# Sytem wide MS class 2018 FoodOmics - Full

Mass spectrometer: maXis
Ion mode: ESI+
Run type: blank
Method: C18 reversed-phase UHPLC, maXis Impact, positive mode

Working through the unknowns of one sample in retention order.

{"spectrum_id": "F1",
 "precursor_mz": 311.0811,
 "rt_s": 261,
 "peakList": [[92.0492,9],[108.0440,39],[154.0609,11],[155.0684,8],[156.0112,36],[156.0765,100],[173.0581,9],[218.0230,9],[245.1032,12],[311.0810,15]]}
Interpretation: [M+H]+ of C12H14N4O4S, probably Sulfadimethoxine, COc1cc(NS(=O)(=O)c2ccc(N)cc2)nc(OC)n1. Class: Benzene and substituted derivatives. Confidence 0.79.
Assigned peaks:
  92.0492 C6H6N+
  108.0440 C6H6NO+
  154.0609 C6H8N3O2+ (loss of C6H7NO2S)
  156.0112 C6H6NO2S+ (loss of C6H9N3O2)
  156.0765 C6H10N3O2+ (loss of C6H5NO2S)
  218.0230 C6H8N3O4S+ (loss of C6H7N)
  245.1032 C12H13N4O2+ (loss of H2O2S)
  311.0810 C12H15N4O4S+ (precursor)
Candidates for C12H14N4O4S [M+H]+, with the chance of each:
  Sulfadimethoxine, COc1cc(NS(=O)(=O)c2ccc(N)cc2)nc(OC)n1: 79%
  sulphamoprine, COc1cc(OC)nc(NS(=O)(=O)c2ccc(N)cc2)n1: 9%
  Sulfadoxine, COc1ncnc(NS(=O)(=O)c2ccc(N)cc2)c1OC: 5%
  not listed: 7%

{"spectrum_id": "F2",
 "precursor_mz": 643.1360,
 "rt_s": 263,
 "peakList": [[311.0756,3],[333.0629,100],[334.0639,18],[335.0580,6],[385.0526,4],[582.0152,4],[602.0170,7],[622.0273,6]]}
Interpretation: Best ion formula, uncertain: C24H28N8NaO8S2+. Confidence 0.79.

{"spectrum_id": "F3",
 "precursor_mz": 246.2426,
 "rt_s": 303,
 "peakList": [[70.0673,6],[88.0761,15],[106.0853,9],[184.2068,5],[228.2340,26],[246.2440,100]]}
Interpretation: Ion formula C14H32NO2+; adduct and structure open.

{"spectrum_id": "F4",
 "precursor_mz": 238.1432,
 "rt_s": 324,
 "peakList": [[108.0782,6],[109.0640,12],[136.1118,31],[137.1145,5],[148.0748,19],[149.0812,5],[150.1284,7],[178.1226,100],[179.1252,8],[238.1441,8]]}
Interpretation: Likely formula C13H19NO3 ([M+H]+, ion C13H20NO3+). Confidence 0.85.
Assigned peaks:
  109.0640 C7H9O+ (loss of C6H11NO2)
  136.1118 C9H14N+ (loss of C4H6O3)
  148.0748 C9H10NO+ (loss of C4H10O2)
  150.1284 C10H16N+ (loss of C3H4O3)
  178.1226 C11H16NO+ (loss of C2H4O2)
  238.1441 C13H20NO3+ (precursor)

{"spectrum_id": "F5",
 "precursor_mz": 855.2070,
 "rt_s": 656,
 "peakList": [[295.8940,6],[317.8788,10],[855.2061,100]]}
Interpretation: Likely siloxane background ion. This scan alone may not settle the call. Confidence 0.93.

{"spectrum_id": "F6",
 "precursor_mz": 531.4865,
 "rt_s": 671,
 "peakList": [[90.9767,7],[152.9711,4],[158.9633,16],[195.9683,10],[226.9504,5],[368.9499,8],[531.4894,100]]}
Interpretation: Ion formula C32H64N2NaO2+; adduct and structure open. Another ion of the same compound would help confirm this.

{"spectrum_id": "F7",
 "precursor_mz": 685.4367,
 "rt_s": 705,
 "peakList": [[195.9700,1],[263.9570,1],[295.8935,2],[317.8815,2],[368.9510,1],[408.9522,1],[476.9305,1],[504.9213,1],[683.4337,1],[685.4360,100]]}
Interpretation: Ion formula C42H63NaO4P+; adduct and structure open. Another ion of the same compound would help confirm this.

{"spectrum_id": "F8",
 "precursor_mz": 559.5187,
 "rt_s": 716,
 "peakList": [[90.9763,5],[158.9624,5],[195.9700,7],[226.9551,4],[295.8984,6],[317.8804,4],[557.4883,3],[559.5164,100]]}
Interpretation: Ion formula C34H68N2NaO2+; adduct and structure open. Another ion of the same compound would help confirm this.

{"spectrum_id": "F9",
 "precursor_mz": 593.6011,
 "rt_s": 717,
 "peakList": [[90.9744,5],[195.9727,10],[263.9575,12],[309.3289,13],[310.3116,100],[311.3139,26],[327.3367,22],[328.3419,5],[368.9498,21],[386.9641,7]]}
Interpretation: Likely CCCCCCCCCCCCCCCCCC(=O)NCCNC(=O)CCCCCCCCCCCCCCCCC or a close isomer (C38H76N2O2, [M+H]+). Confidence 0.74.
Assigned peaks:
  310.3116 C20H40NO+
  327.3367 C20H43N2O+
Candidates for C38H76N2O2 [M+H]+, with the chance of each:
  CCCCCCCCCCCCCCCCCC(=O)NCCNC(=O)CCCCCCCCCCCCCCCCC: 74%
  not listed: 26%

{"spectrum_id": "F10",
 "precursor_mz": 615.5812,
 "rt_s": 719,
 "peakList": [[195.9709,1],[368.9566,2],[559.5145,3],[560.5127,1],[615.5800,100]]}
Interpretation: Ion formula C38H76N2NaO2+; adduct and structure open. Another ion of the same compound would help confirm this.

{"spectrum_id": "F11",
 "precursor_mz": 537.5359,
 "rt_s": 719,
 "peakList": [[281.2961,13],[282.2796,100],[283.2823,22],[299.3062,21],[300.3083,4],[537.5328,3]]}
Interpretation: Tentatively N-[2-(hexadecanoylamino)ethyl]hexadecanamide, CCCCCCCCCCCCCCCC(=O)NCCNC(=O)CCCCCCCCCCCCCCC or a related isomer (C34H68N2O2, [M+H]+). Confidence 0.68.
Assigned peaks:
  281.2961 C18H37N2+
  282.2796 C18H36NO+
  299.3062 C18H39N2O+
  537.5328 C34H69N2O2+ (precursor)
Candidates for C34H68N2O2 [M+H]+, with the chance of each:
  N-[2-(hexadecanoylamino)ethyl]hexadecanamide, CCCCCCCCCCCCCCCC(=O)NCCNC(=O)CCCCCCCCCCCCCCC: 68%
  not listed: 32%

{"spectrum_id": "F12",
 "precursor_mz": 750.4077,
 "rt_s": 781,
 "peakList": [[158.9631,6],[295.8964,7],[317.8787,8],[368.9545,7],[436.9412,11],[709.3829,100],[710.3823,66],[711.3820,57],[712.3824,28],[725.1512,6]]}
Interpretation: Ranked ion formulas (unconfirmed): C34H67NNaO11P2+ (score 0.08, explains 69%).

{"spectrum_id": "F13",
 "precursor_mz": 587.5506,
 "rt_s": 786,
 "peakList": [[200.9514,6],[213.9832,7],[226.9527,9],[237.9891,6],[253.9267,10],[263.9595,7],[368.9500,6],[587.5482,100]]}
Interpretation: Likely inorganic or metal-containing ion. Confidence 0.65.

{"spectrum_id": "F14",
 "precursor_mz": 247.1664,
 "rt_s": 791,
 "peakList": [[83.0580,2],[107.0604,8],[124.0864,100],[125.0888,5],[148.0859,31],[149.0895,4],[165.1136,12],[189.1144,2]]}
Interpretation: Best ion formula, uncertain: C12H19N6+. Confidence 0.74.
Assigned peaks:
  107.0604 C6H7N2+ (loss of C6H12N4)
  124.0864 C6H10N3+ (loss of C6H9N3)
  148.0859 C8H10N3+ (loss of C4H9N3)
  165.1136 C8H13N4+ (loss of C4H6N2)

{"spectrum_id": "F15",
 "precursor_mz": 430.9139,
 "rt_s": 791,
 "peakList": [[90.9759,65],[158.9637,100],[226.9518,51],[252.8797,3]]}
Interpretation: Likely salt cluster ion: C6H6O12Na7+. Confidence 0.84.

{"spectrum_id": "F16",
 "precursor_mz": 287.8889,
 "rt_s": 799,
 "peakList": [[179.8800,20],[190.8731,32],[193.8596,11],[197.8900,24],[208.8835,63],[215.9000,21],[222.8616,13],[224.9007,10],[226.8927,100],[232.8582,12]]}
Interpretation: Likely inorganic or metal-containing ion. Confidence 0.80.

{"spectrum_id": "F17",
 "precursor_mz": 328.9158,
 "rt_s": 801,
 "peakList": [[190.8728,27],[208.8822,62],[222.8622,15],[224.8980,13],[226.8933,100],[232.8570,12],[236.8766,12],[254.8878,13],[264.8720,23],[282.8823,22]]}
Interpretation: Likely inorganic or metal-containing ion. Confidence 0.80.
